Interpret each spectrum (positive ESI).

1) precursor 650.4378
**Main peaks (25-100%)** 184.073 [C5H15NO4P+],86.097 [C5H12N+],650.439 [C33H65NO9P+ (precursor)]
**Other peaks (0-25%)** 125.000 [C2H6O4P+],60.082 [C3H10N+],104.107 [C5H14NO+],71.074,98.985,56.050
Probably PC 25:1;O, C33H65NO9P, as [M]+. Observed at 610 s.

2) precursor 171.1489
**Main peaks (25-100%)** 72.045 [C3H6NO+ (C6H13N lost)],89.071 [C3H9N2O+ (C6H10 lost)],171.149 [C9H19N2O+ (precursor)],97.008,148.018,130.008,120.024
**Other peaks (0-25%)** 55.055 [C4H7+],83.086 [C6H11+ (C3H8N2O lost)],84.045 [C4H6NO+ (C5H13N lost)],148.977,78.998,130.050,130.966,100.112,107.951,102.013,52.934,93.071
Ion C9H19N2O+, likely [M+H]+ of C9H18N2O; structure open. Observed at 609 s.
Structure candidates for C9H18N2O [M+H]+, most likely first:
3-Cyclohexyl-1,1-dimethylurea, CN(C)C(=O)NC1CCCCC1: 0.43
something else: 0.57

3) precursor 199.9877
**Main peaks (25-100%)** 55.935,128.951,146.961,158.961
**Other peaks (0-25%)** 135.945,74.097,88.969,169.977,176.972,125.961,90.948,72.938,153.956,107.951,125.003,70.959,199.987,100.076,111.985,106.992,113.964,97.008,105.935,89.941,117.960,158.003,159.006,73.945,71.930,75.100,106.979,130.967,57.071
Likely inorganic or metal-containing ion. Observed at 606 s.

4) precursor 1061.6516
**Main peaks (25-100%)** 104.107 [C5H14NO+],483.248,86.097 [C5H12N+]
**Other peaks (0-25%)** 146.982 [C2H5NaO4P+],60.082 [C3H10N+],71.074,81.070 [C6H9+],67.055 [C5H7+],337.273,95.086,542.319,58.066,69.071,55.055,56.050
Tentative composition C52H100N2NaO14P2+. Observed at 607 s.

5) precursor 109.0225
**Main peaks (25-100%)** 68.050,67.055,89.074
Likely inorganic or metal-containing ion. A better scan would help confirm this. Observed at 608 s.

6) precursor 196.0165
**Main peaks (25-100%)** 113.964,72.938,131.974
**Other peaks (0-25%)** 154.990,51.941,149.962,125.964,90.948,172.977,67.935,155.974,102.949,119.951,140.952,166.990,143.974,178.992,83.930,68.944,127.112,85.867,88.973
Likely inorganic or metal-containing ion. Observed at 607 s.

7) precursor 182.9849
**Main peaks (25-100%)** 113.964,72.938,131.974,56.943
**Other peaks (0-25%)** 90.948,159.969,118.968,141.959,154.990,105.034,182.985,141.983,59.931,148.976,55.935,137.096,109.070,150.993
Likely inorganic or metal-containing ion. Observed at 607 s.

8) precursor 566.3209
**Main peaks (25-100%)** 104.107 [C5H14NO+],566.321 [C28H50NNaO7P+ (precursor)],86.097 [C5H12N+]
**Other peaks (0-25%)** 146.982 [C2H5NaO4P+],507.248 [C25H41NaO7P+ (C3H9N lost)],60.082 [C3H10N+],71.074,67.055 [C5H7+],79.055 [C6H7+],91.054 [C7H7+],93.070 [C7H9+],81.070,68.082,105.070,119.085,55.055,69.071
Tentatively the lipid LPC 20:4 (C28H50NO7P, [M+Na]+). Observed at 605 s.

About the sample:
Source: Mus musculus domesticus
Instrument: Q Exactive
Study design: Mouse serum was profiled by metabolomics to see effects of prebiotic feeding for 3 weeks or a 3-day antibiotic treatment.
Material: serum
Data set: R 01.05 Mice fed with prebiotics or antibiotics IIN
Tags: Mice serum, antibiotics, prebiotics
